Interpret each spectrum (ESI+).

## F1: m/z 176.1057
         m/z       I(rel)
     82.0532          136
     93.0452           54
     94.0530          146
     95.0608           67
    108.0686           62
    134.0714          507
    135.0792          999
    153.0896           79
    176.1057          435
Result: Fragments with one fitting formula: 134.0714 C7H8N3+. No formula scored well. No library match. Retention time: 12.7 min.

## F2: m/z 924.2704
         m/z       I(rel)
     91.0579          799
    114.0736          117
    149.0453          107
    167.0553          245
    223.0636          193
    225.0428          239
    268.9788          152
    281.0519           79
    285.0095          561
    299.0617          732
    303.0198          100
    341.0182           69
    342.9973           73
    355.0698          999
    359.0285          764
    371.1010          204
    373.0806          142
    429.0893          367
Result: Reads as siloxane background ion. (p = 0.95). Retention time: 12.7 min.

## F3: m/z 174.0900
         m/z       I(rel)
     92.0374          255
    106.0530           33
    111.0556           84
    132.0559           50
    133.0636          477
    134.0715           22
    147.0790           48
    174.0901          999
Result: Neutral losses: HCN to 147.0790. Fragments with one fitting formula: 132.0559 C7H6N3+. No formula scored well. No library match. Retention time: 12.8 min.

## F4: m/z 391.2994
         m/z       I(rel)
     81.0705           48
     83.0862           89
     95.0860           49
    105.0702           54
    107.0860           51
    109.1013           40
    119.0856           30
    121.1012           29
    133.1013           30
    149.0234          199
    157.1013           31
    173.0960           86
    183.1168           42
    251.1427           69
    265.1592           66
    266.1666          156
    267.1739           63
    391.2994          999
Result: Fragments with one fitting formula: 157.1013 C12H13+, 119.0856 C9H11+, 109.1013 C8H13+, 107.0860 C8H11+, 105.0702 C8H9+, 95.0860 C7H11+. No formula scored well. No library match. Retention time: 12.8 min.

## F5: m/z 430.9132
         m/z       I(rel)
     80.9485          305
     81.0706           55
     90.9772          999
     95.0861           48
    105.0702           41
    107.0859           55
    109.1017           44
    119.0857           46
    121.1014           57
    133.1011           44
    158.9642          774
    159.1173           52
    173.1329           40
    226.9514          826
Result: Likely salt cluster ion: C6H6O12Na7+. (p = 0.84). Retention time: 13.1 min.

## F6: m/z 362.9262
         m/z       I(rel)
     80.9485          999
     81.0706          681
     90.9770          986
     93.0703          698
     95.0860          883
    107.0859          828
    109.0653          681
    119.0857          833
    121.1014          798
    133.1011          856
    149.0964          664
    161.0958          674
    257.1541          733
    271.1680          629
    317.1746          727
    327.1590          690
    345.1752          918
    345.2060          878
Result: Reads as inorganic or metal-containing ion. A better scan would help confirm this. (p = 0.78). Retention time: 13.1 min.

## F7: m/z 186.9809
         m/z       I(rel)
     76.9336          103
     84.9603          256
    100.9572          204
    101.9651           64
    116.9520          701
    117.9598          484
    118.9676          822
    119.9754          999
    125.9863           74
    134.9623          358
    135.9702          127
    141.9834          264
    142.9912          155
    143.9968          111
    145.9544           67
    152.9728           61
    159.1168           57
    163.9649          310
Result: Reads as inorganic or metal-containing ion. (p = 0.80). Retention time: 13.1 min.

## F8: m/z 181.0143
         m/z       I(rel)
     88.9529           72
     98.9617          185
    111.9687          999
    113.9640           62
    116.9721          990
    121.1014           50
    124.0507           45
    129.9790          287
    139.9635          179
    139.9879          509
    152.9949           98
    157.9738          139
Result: Reads as inorganic or metal-containing ion. (p = 0.80). Retention time: 13.1 min.

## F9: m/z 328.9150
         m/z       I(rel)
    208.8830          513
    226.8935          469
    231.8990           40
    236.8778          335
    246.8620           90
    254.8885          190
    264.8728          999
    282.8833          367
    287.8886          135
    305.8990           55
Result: Reads as inorganic or metal-containing ion. (p = 0.80). Retention time: 13.1 min.

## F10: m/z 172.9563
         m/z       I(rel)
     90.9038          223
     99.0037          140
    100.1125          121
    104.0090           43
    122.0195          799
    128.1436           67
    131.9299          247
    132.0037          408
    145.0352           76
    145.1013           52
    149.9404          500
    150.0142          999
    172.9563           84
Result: Likely iron adduct ion: FeC4H6N2Cl+. A better scan would help confirm this. (p = 0.95). Retention time: 13.1 min.

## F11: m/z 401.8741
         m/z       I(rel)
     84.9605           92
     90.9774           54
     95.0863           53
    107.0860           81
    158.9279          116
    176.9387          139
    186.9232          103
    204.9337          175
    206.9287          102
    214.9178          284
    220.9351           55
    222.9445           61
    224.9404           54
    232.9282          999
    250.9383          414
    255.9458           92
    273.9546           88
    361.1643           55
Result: Reads as inorganic or metal-containing ion. (p = 0.80). Retention time: 13.1 min.

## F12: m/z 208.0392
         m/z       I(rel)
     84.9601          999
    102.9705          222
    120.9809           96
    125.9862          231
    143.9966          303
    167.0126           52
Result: Likely calcium adduct ion: CaC7H10N3O2+. (p = 0.80). Retention time: 13.2 min.

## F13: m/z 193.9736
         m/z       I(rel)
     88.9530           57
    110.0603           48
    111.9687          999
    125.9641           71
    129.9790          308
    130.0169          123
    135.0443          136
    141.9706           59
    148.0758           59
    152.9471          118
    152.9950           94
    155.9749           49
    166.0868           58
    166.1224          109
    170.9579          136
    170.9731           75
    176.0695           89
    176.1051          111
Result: Reads as inorganic or metal-containing ion. (p = 0.80). Retention time: 13.2 min.

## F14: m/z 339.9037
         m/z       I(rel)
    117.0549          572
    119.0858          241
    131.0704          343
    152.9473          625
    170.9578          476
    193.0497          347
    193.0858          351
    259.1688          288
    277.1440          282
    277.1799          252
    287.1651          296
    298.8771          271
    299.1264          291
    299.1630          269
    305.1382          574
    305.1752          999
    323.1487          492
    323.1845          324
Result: Reads as inorganic or metal-containing ion. A better scan would help confirm this. (p = 0.78). Retention time: 13.2 min.

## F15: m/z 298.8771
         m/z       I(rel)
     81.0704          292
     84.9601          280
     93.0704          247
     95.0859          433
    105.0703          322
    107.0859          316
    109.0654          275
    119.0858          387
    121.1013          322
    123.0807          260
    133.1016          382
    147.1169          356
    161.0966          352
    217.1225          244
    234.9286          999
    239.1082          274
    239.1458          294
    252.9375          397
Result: Reads as inorganic or metal-containing ion. A better scan would help confirm this. (p = 0.78). Retention time: 13.2 min.

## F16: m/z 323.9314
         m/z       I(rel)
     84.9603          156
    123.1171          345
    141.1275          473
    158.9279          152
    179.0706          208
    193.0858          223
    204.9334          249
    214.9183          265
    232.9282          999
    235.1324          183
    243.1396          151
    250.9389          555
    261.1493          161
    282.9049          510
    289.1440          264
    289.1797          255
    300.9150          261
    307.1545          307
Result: Reads as inorganic or metal-containing ion. A better scan would help confirm this. (p = 0.78). Retention time: 13.2 min.

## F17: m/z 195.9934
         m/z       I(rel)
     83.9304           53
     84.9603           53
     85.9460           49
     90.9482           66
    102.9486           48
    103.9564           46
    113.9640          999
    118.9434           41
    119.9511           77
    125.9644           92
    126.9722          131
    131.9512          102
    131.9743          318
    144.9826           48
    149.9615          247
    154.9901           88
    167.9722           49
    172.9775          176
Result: Reads as inorganic or metal-containing ion. (p = 0.80). Retention time: 13.2 min.

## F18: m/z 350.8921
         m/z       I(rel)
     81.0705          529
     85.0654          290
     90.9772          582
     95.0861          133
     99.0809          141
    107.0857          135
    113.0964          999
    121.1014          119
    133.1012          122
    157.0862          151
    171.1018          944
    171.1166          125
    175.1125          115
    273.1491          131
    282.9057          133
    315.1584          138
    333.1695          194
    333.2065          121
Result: Reads as inorganic or metal-containing ion. A better scan would help confirm this. (p = 0.78). Retention time: 13.2 min.

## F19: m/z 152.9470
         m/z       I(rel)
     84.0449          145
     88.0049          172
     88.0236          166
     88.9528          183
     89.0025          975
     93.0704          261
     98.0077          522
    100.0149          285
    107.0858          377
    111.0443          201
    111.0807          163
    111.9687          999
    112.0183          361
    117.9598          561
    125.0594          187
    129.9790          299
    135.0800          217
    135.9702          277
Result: No formula scored well. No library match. Retention time: 13.2 min.

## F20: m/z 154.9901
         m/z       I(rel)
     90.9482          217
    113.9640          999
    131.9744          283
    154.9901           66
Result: Likely iron adduct ion: FeC4H7N2O+. (p = 0.92). Retention time: 13.2 min.

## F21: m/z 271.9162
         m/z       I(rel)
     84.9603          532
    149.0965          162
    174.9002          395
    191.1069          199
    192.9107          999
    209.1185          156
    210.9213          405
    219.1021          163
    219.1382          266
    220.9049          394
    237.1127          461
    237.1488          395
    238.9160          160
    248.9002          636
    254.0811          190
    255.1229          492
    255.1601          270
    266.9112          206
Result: No formula scored well. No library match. Retention time: 13.2 min.

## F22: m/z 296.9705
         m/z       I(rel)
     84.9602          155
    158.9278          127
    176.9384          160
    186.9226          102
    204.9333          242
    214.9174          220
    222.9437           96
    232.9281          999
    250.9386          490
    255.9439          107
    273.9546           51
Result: Reads as inorganic or metal-containing ion. (p = 0.80). Retention time: 13.2 min.

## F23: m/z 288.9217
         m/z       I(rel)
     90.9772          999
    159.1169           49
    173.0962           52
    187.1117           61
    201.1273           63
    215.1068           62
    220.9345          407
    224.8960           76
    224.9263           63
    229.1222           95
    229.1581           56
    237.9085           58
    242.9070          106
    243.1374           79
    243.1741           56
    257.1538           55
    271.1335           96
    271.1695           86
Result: Reads as inorganic or metal-containing ion. A better scan would help confirm this. (p = 0.78). Retention time: 13.2 min.

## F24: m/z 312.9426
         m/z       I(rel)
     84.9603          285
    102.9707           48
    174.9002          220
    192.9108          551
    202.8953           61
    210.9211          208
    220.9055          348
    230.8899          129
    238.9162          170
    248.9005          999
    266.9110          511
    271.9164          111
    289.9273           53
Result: Reads as inorganic or metal-containing ion. (p = 0.80). Retention time: 13.3 min.

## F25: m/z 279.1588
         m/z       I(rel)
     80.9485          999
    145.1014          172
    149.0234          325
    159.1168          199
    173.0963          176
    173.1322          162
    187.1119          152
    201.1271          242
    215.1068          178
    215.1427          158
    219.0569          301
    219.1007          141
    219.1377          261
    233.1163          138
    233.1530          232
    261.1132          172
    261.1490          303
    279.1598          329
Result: C16H23O4+; most likely C16H22O4 as [M+H]+. No structure assigned. (p = 0.93). Retention time: 13.3 min.
Peaks:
- 145.1014 = C11H13+ (loss of C5H10O4)
- 149.0234 = C8H5O3+ (loss of C8H18O)
- 159.1168 = C12H15+ (loss of C4H8O4)
- 173.0963 = C12H13O+ (loss of C4H10O3)
- 173.1322 = C13H17+ (loss of C3H6O4)
- 187.1119 = C13H15O+ (loss of C3H8O3)
- 201.1271 = C14H17O+ (loss of C2H6O3)
- 215.1068 = C14H15O2+ (loss of C2H8O2)
- 215.1427 = C15H19O+ (loss of CH2O2 + H2O)
- 219.1007 = C13H15O3+ (loss of C3H8O)
- 219.1377 = C14H19O2+ (loss of C2H4O2)
- 233.1530 = C15H21O2+ (loss of CH2O2)
- 261.1490 = C16H21O3+ (loss of H2O)
- 279.1598 = C16H23O4+ precursor

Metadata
Source given for the study: environmental samples
MS platform: Q Exactive
Preparation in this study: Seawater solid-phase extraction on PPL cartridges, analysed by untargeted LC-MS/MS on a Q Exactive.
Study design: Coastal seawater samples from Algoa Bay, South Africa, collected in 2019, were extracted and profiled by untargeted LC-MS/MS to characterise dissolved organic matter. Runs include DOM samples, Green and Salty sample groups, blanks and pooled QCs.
Material: coastal sea water DOM
Extract: PPL solid-phase extraction
Title: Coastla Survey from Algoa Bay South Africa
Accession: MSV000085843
